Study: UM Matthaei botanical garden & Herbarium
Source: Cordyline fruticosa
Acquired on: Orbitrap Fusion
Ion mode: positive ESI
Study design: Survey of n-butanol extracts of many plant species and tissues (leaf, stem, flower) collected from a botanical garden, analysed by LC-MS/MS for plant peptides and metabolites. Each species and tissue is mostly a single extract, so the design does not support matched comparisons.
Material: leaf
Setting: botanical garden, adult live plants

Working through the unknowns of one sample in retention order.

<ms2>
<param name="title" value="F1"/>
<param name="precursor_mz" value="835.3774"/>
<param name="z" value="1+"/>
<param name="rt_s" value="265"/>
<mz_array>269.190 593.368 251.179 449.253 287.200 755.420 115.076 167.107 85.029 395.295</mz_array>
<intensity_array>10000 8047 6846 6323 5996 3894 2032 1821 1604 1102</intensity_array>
<annotation>"C19H25O+" "" "C19H23+" "" "C19H27O2+" "C39H63O14+ (loss of SO3)" "C6H11O2+" "C10H15O2+" "C4H5O2+" "C27H39O2+"</annotation>
</ms2>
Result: Best ion formula, uncertain: C39H63O17S+. (p = 0.79)

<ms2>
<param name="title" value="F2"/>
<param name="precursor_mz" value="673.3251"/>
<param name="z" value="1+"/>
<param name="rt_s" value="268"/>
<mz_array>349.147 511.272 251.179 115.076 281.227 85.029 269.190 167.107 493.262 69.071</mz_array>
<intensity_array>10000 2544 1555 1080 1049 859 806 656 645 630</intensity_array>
<annotation>"C19H25O4S+" "C27H43O7S+" "C19H23+" "C6H11O2+" "C21H29+" "C4H5O2+" "C19H25O+" "C10H15O2+" "C27H41O6S+" "C5H9+"</annotation>
</ms2>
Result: Best ion formula, uncertain: C33H53O12S+. (p = 0.65)

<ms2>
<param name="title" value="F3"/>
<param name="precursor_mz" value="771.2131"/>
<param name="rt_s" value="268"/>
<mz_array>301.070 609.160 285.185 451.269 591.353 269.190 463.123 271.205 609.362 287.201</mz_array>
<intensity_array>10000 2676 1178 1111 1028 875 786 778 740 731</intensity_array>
<annotation>"C16H13O6+" "C31H29O13+" "C19H25O2+" "" "" "C19H25O+" "C22H23O11+" "C19H27O+" "" "C19H27O2+"</annotation>
</ms2>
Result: Tentatively Peonidin 3-(6''-p-coumarylglucoside)-5-glucoside, COc1cc(-c2[o+]c3cc(O)cc(OC4OC(CO)C(O)C(O)C4O)c3cc2OC2OC(COC(=O)C=Cc3ccc(O)cc3)C(O)C(O)C2O)ccc1O or a related isomer (C37H39O18, [M]+). Class: Flavonoids. (p = 0.50)

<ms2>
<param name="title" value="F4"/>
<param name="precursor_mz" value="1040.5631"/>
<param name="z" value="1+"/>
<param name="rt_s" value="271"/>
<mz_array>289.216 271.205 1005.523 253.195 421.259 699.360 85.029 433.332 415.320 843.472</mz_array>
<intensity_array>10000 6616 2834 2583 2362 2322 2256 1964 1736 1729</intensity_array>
<annotation>"C19H29O2+" "C19H27O+" "C49H81O21+ (loss of H2O + NH3)" "C19H25+" "C24H37O6+" "C35H55O14+" "C4H5O2+" "C27H45O4+" "C27H43O3+" "C43H71O16+"</annotation>
</ms2>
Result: Ion C49H86NO22+, likely [M+NH4]+ of C49H82O22; structure open. Class: Steroids and steroid derivatives. (p = 0.81)

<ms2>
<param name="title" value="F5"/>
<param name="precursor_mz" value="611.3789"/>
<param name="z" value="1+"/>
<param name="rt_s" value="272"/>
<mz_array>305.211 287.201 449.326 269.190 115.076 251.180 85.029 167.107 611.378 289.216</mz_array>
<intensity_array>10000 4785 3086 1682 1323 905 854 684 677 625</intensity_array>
<annotation>"C19H29O3+" "C19H27O2+" "C27H45O5+" "C19H25O+" "C6H11O2+" "C19H23+" "C4H5O2+" "C10H15O2+" "precursor" "C19H29O2+"</annotation>
</ms2>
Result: Ion C33H55O10+, likely [M+H]+ of C33H54O10; structure open. (p = 0.86)

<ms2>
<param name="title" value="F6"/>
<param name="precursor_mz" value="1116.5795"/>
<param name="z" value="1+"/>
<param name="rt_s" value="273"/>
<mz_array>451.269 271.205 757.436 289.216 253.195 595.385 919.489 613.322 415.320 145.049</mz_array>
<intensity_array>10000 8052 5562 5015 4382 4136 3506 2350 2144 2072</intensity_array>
<annotation>"C25H39O7+" "C19H27O+" "C39H65O14+" "C19H29O2+" "C19H25+" "" "C45H75O19+" "" "C27H43O3+" "C6H9O4+"</annotation>
</ms2>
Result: Tentatively CC(CCC1(O)OC2CC3C4CCC5CC(OC6OC(CO)C(OC7OC(CO)C(O)C(O)C7OC7OC(CO)C(O)C(O)C7O)C(O)C6O)C(O)CC5(C)C4CCC3(C)C2C1C)COC1OC(CO)C(O)C(O)C1O or a related isomer (C51H86O25, [M+NH4]+). Class: Steroids and steroid derivatives. (p = 0.50)

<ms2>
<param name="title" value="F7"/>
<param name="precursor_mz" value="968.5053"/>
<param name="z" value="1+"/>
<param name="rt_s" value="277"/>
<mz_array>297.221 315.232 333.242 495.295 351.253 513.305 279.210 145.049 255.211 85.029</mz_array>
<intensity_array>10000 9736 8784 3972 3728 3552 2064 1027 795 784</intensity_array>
<annotation>"C21H29O+" "C21H31O2+" "C21H33O3+" "C27H43O8+" "C21H35O4+" "C27H45O9+" "C21H27+" "C6H9O4+" "C19H27+" "C4H5O2+"</annotation>
</ms2>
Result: Best ion formula, uncertain: C45H78NO21+. (p = 0.51)

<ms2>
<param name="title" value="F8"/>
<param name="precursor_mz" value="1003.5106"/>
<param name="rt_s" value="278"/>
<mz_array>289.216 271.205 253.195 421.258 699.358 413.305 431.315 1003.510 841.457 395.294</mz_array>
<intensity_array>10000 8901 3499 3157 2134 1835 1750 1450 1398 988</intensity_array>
<annotation>"C19H29O2+" "C19H27O+" "C19H25+" "C24H37O6+" "C35H55O14+" "C27H41O3+" "C27H43O4+" "precursor" "C43H69O16+" "C27H39O2+"</annotation>
</ms2>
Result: Likely CC(CCC1(O)OC2CC3C4CC=C5CC(O)CC(OC6OCC(O)C(OC7OCC(O)C(O)C7O)C6OC6OC(C)C(O)C(O)C6O)C5(C)C4CCC3(C)C2C1C)COC1OC(CO)C(O)C(O)C1O or a close isomer (C49H80O22, [M+H-H2O]+). (p = 0.73)

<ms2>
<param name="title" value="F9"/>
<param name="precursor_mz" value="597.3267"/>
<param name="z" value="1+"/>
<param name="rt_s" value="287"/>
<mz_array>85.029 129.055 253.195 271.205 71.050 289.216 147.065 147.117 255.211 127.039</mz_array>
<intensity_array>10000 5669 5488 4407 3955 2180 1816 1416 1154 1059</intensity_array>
<annotation>"C4H5O2+" "C6H9O3+" "C19H25+" "C19H27O+" "C4H7O+" "C19H29O2+" "C6H11O4+" "C11H15+" "C19H27+" ""</annotation>
</ms2>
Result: Best ion formula, uncertain: C31H49O11+. (p = 0.84)

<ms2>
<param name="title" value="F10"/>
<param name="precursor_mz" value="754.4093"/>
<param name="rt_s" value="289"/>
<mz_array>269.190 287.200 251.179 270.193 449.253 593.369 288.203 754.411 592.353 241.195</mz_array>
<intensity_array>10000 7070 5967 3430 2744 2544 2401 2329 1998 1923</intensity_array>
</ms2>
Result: The ion is C39H61O14+. The selected precursor is its M+1 isotope peak. (p = 0.94)

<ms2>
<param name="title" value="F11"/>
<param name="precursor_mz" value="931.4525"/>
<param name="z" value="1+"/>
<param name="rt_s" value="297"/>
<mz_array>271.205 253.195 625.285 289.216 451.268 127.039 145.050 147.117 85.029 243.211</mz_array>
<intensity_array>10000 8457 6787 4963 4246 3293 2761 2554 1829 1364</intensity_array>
<annotation>"C19H27O+" "C19H25+" "C31H45O13+" "C19H29O2+" "C25H39O7+" "" "C6H9O4+" "C11H15+" "C4H5O2+" "C18H27+"</annotation>
</ms2>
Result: Best ion formula, uncertain: C45H71O20+. (p = 0.79)

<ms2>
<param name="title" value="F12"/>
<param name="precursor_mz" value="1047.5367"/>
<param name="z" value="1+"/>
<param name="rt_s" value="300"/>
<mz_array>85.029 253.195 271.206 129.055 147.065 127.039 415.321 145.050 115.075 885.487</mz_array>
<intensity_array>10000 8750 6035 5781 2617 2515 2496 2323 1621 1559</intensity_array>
<annotation>"C4H5O2+" "C19H25+" "C19H27O+" "C6H9O3+" "C6H11O4+" "" "C27H43O3+" "C6H9O4+" "C6H11O2+" "C45H73O17+"</annotation>
</ms2>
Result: Ion C51H83O22+, likely [M+H-H2O]+ of C51H84O23; structure open. Class: Steroids and steroid derivatives. (p = 0.91).
Chance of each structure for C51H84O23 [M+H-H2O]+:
  CC(CCC1(O)OC2CC3C4CC=C5CC(OC6OC(COC7OC(CO)C(O)C(O)C7O)C(O)C(O)C6OC6OC(C)C(O)C(O)C6O)CCC5(C)C4CCC3(C)C2C1C)COC1OC(CO)C(O)C(O)C1O (7%)
  Protodeltonin, CC(CCC1(O)OC2CC3C4CC=C5CC(OC6OC(CO)C(OC7OC(CO)C(O)C(O)C7O)C(O)C6OC6OC(C)C(O)C(O)C6O)CCC5(C)C4CCC3(C)C2C1C)COC1OC(CO)C(O)C(O)C1O (4%)
  not listed (89%)

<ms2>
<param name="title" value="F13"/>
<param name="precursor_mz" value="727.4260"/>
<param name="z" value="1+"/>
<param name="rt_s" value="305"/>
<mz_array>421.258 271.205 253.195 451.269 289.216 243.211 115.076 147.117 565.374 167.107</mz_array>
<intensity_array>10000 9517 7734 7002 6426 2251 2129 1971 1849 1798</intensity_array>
<annotation>"C24H37O6+" "C19H27O+" "C19H25+" "C25H39O7+" "C19H29O2+" "C18H27+" "C6H11O2+" "C11H15+" "C32H53O8+" "C10H15O2+"</annotation>
</ms2>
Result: Ion C38H63O13+, likely [M+H]+ of C38H62O13; structure open. (p = 0.82)

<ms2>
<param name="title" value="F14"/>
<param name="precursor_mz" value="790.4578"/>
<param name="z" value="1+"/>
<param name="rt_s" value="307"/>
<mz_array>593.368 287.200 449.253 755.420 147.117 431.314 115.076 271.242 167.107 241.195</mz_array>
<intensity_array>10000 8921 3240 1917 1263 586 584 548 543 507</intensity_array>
<annotation>"C33H53O9+" "C19H27O2+" "C25H37O7+" "C39H63O14+ (loss of H2O + NH3)" "C11H15+" "C27H43O4+" "C6H11O2+" "C20H31+" "C10H15O2+" "C18H25+"</annotation>
</ms2>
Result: Ion C39H68NO15+, likely [M+NH4]+ of C39H64O15; structure open. Class: Steroids and steroid derivatives. (p = 0.84).
Chance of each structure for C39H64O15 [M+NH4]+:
  CC(CCC1(O)OC2CC3C4CC=C5CC(OC6OC(CO)C(O)C(O)C6O)CC(O)C5(C)C4CCC3(C)C2C1C)COC1OC(CO)C(O)C(O)C1O (14%)
  CC(CCC1(O)OC2CC3C4CC=C5CC(O)CC(OC6OC(CO)C(O)C(O)C6O)C5(C)C4CCC3(C)C2C1C)COC1OC(CO)C(O)C(O)C1O (6%)
  not listed (80%)

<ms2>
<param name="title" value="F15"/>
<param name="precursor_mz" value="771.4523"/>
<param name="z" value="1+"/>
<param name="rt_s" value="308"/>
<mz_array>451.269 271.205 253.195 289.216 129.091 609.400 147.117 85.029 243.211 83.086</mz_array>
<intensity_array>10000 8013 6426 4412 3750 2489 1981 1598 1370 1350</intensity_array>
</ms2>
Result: Losses from the precursor: C6H10O5 to 609.400. Fragments with one fitting formula: 147.117 C11H15+, 129.091 C7H13O2+, 85.029 C4H5O2+, 83.086 C6H11+.

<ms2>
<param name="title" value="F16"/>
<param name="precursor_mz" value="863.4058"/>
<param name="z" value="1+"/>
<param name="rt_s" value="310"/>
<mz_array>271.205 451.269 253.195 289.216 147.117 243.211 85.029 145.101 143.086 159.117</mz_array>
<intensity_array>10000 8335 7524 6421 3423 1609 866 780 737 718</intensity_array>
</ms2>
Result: Fragments with one fitting formula: 159.117 C12H15+, 147.117 C11H15+, 145.101 C11H13+, 143.086 C11H11+, 85.029 C4H5O2+.

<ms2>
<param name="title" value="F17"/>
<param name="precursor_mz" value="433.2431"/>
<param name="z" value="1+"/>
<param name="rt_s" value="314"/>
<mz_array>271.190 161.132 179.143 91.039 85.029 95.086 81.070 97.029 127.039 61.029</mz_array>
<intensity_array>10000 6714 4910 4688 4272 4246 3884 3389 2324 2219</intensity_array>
<annotation>"C15H27O4+" "C12H17+" "C12H19O+" "C3H7O3+" "C4H5O2+" "C7H11+" "C6H9+" "C5H5O2+" "" "C2H5O2+"</annotation>
</ms2>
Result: Best ion formula, uncertain: C21H37O9+. (p = 0.63)

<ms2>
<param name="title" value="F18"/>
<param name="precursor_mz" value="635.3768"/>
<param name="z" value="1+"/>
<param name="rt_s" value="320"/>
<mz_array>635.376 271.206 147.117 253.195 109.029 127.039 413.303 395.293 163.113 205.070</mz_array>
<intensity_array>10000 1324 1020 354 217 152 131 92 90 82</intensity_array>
<annotation>"precursor" "C19H27O+" "C11H15+" "C19H25+" "C6H5O2+" "" "C27H41O3+" "C27H39O2+" "C11H15O+" "C8H13O6+"</annotation>
</ms2>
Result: Best ion formula, uncertain: C35H55O10+. This scan alone may not settle the call. (p = 0.60)

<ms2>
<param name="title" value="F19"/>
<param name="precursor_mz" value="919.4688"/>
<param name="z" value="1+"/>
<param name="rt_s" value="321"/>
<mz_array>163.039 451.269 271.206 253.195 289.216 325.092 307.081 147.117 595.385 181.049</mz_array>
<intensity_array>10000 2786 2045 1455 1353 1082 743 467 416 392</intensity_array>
<annotation>"C9H7O3+" "C25H39O7+" "C19H27O+" "C19H25+" "C19H29O2+" "C15H17O8+" "C15H15O7+" "C11H15+" "C33H55O9+" ""</annotation>
</ms2>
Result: Ion C48H71O17+, likely [M+H]+ of C48H70O17; structure open. (p = 0.88)

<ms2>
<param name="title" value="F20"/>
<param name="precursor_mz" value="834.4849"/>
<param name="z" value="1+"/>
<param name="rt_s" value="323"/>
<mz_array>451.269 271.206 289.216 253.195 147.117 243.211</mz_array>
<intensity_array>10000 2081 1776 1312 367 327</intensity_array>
<annotation>"C25H39O7+" "C19H27O+" "C19H29O2+" "C19H25+" "" ""</annotation>
</ms2>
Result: Best ion formula, uncertain: C41H72NO16+. Class: Steroids and steroid derivatives. (p = 0.58)

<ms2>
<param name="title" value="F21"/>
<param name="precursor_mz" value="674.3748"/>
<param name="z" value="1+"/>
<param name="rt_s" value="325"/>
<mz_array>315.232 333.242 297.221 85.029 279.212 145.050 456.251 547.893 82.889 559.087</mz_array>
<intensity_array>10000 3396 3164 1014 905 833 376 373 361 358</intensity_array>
<annotation>"C21H31O2+" "C21H33O3+" "C21H29O+" "C4H5O2+" "C21H27+" "C6H9O4+" "" "" "" ""</annotation>
</ms2>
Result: Tentatively Carumbelloside I, CC(=O)C1CCC2(O)C3CC=C4CC(OC5OC(COC6OC(CO)C(O)C(O)C6O)C(O)C(O)C5O)CCC4(C)C3CCC12C or a related isomer (C33H52O13, [M+NH4]+). (p = 0.51).
Chance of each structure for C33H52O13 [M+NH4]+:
  Carumbelloside I, CC(=O)C1CCC2(O)C3CC=C4CC(OC5OC(COC6OC(CO)C(O)C(O)C6O)C(O)C(O)C5O)CCC4(C)C3CCC12C (17%)
  CC(=O)C1CCC2(O)C3CC=C4CC(OC5OC(CO)C(OC6OC(CO)C(O)C(O)C6O)C(O)C5O)CCC4(C)C3CCC12C (16%)
  not listed (67%)

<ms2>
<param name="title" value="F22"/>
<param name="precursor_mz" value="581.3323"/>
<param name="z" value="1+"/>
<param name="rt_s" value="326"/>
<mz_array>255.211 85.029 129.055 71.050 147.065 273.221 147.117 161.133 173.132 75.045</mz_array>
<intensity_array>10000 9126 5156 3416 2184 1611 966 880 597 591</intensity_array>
<annotation>"C19H27+" "C4H5O2+" "C6H9O3+" "C4H7O+" "C6H11O4+" "C19H29O+" "C11H15+" "C12H17+" "C13H17+" "C3H7O2+"</annotation>
</ms2>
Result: Best ion formula, uncertain: C31H49O10+. (p = 0.90)

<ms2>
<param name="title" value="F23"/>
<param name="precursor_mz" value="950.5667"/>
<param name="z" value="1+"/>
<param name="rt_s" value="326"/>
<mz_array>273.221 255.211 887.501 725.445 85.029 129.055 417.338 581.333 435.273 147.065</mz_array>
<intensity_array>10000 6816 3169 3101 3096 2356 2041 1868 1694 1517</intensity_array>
<annotation>"C19H29O+" "C19H27+" "C45H75O17+ (loss of C2H9NO)" "C39H65O12+" "C4H5O2+" "C6H9O3+" "C27H45O3+" "C31H49O10+" "C25H39O6+" "C6H11O4+"</annotation>
</ms2>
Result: Best ion formula, uncertain: C47H84NO18+. (p = 0.61)

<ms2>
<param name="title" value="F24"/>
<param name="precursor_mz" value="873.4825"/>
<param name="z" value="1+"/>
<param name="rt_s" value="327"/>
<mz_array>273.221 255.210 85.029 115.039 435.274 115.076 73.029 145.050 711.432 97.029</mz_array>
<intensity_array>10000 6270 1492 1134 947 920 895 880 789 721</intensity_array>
<annotation>"C19H29O+" "C19H27+" "C4H5O2+" "C5H7O3+" "C25H39O6+" "C6H11O2+" "C3H5O2+" "C6H9O4+" "C38H63O12+" "C5H5O2+"</annotation>
</ms2>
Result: Tentatively CC1CCC2(OC1)OC1CC3C4CCC5CC(OC6OC(COC7OCC(O)C(O)C7O)C(OC7OC(CO)C(O)C(O)C7O)C(O)C6O)CCC5(C)C4CCC3(C)C1C2C or a related isomer (C44H72O17, [M+H]+). (p = 0.52)

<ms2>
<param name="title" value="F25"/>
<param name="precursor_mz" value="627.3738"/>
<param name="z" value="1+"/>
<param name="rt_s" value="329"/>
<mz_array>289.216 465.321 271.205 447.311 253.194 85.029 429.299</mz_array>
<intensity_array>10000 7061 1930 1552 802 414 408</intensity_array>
<annotation>"C19H29O2+" "C27H45O6+" "C19H27O+" "C27H43O5+" "C19H25+" "C4H5O2+" "C27H41O4+"</annotation>
</ms2>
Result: Ion C33H55O11+, likely [M+H]+ of C33H54O11; structure open. Class: Steroids and steroid derivatives. (p = 0.86)

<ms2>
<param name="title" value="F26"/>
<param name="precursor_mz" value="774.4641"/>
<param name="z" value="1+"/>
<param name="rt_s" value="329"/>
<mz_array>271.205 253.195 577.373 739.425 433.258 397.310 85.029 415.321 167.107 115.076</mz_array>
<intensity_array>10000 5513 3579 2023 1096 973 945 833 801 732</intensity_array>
<annotation>"C19H27O+" "C19H25+" "C33H53O8+" "C39H63O13+ (loss of H2O + NH3)" "C25H37O6+" "C27H41O2+" "C4H5O2+" "C27H43O3+" "C10H15O2+" "C6H11O2+"</annotation>
</ms2>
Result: Ion C39H68NO14+, likely [M+NH4]+ of C39H64O14; structure open. (p = 0.84).
Chance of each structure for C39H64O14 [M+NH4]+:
  CC(CCC1(O)OC2CC3C4CC=C5CC(OC6OC(CO)C(O)C(O)C6O)CCC5(C)C4CCC3(C)C2C1C)COC1OC(CO)C(O)C(O)C1O (18%)
  CC(CCC1(O)OC2CC3C4CC=C5CC(O)CCC5(C)C4CCC3(C)C2C1C)COC1OC(CO)C(O)C(O)C1OC1OC(CO)C(O)C(O)C1O (in silico) (4%)
  not listed (78%)

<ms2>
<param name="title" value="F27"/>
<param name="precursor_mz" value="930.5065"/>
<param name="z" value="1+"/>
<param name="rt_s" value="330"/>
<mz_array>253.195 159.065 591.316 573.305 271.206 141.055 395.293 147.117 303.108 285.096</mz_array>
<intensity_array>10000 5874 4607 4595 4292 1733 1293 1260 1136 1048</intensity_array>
<annotation>"C19H25+" "C7H11O4+" "C32H47O10+" "C32H45O9+" "C19H27O+" "C7H9O3+" "C27H39O2+" "C11H15+" "C13H19O8+" "C13H17O7+"</annotation>
</ms2>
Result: Ion C46H76NO18+, likely [M+NH4]+ of C46H72O18; structure open. (p = 0.73).
Chance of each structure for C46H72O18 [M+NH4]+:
  CC(=O)OC1C(O)COC(OC2CC(C)COC23OC2CC4C5CC=C6CC(OC7OC(CO)C(OC8OC(C)C(O)C(O)C8O)C(O)C7O)CCC6(C)C5CCC4(C)C2C3C)C1O (15%)
  CC1(C)CCC2(C(=O)O)C(O)CC3(C)C(=CCC4C5(C)CCC(OC6OCC(O)C(OC7OCC(O)C(O)C7O)C6OC6OC(CO)C(O)C(O)C6O)C(C)(C=O)C5CCC43C)C2C1 (7%)
  CC(CCC(=O)C(C)C1C(=O)CC2C3CC=C4CC(OC5OC(CO)C(O)C(O)C5OC56OC(C)C(O)C(O)C5C6O)CCC4(C)C3CCC21C)COC1OC(CO)C(O)C(O)C1O (4%)
  not listed (74%)

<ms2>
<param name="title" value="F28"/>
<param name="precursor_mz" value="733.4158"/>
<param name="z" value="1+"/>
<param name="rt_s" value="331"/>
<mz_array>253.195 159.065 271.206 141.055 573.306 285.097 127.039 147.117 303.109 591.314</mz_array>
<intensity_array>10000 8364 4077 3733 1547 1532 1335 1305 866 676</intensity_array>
<annotation>"C19H25+" "C7H11O4+" "C19H27O+" "C7H9O3+" "C32H45O9+" "C13H17O7+" "" "C11H15+" "C13H19O8+" "C32H47O10+"</annotation>
</ms2>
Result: Best ion formula, uncertain: C40H61O12+. (p = 0.81)

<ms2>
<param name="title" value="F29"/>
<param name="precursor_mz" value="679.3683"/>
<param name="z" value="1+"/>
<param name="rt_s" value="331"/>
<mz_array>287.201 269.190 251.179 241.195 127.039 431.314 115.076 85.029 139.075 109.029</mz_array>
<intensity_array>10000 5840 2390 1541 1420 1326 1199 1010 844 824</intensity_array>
<annotation>"C19H27O2+" "C19H25O+" "C19H23+" "C18H25+" "" "C27H43O4+" "C6H11O2+" "C4H5O2+" "C8H11O2+" "C6H5O2+"</annotation>
</ms2>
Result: Ion C36H55O12+, likely [M+H]+ of C36H54O12; structure open. Class: Steroids and steroid derivatives. (p = 0.82)

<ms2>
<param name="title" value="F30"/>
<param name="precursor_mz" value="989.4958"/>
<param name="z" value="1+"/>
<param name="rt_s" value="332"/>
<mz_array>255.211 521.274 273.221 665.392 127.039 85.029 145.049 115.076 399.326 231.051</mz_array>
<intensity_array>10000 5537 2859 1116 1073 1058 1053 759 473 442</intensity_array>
<annotation>"C19H27+" "" "C19H29O+" "C36H57O11+" "" "C4H5O2+" "C6H9O4+" "C6H11O2+" "C27H43O2+" "C9H11O7+"</annotation>
</ms2>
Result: Ion C48H77O21+, likely [M+H]+ of C48H76O21; structure open. (p = 0.79)

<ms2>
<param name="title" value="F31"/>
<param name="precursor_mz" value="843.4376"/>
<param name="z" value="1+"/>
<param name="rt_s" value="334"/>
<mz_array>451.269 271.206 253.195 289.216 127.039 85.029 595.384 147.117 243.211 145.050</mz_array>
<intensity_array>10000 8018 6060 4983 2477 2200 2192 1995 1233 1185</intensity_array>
<annotation>"C25H39O7+" "C19H27O+" "C19H25+" "C19H29O2+" "" "C4H5O2+" "C33H55O9+" "C11H15+" "C18H27+" "C6H9O4+"</annotation>
</ms2>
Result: Ion C42H67O17+, likely [M+H]+ of C42H66O17; structure open. (p = 0.85)

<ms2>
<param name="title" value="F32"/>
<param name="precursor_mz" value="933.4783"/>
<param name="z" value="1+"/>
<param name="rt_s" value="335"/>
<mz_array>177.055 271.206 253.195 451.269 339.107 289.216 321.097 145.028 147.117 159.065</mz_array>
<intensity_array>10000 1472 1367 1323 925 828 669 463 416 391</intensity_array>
<annotation>"C10H9O3+" "C19H27O+" "C19H25+" "" "C16H19O8+" "C19H29O2+" "C16H17O7+" "C9H5O2+" "C11H15+" ""</annotation>
</ms2>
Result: Best ion formula, uncertain: C47H74NaO17+. This ion alone may not settle the call. (p = 0.65)

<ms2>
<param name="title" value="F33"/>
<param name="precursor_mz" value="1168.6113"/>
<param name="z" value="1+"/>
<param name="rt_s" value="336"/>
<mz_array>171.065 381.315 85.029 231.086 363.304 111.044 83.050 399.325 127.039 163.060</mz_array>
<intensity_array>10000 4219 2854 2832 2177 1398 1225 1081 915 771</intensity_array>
<annotation>"C8H11O4+" "C27H41O+" "C4H5O2+" "C10H15O6+" "C27H39+" "C6H7O2+" "C5H7O+" "C27H43O2+" "" "C6H11O5+"</annotation>
</ms2>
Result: Ion C55H94NO25+, likely [M+NH4]+ of C55H90O25; structure open. (p = 0.86)

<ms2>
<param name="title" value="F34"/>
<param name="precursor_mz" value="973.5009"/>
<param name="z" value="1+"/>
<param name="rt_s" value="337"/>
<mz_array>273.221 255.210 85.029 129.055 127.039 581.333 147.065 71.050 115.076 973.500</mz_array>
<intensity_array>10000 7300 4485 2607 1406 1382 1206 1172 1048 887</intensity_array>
<annotation>"C19H29O+" "C19H27+" "C4H5O2+" "C6H9O3+" "" "C31H49O10+" "C6H11O4+" "C4H7O+" "C6H11O2+" "precursor"</annotation>
</ms2>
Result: Best ion formula, uncertain: C48H77O20+. (p = 0.84)
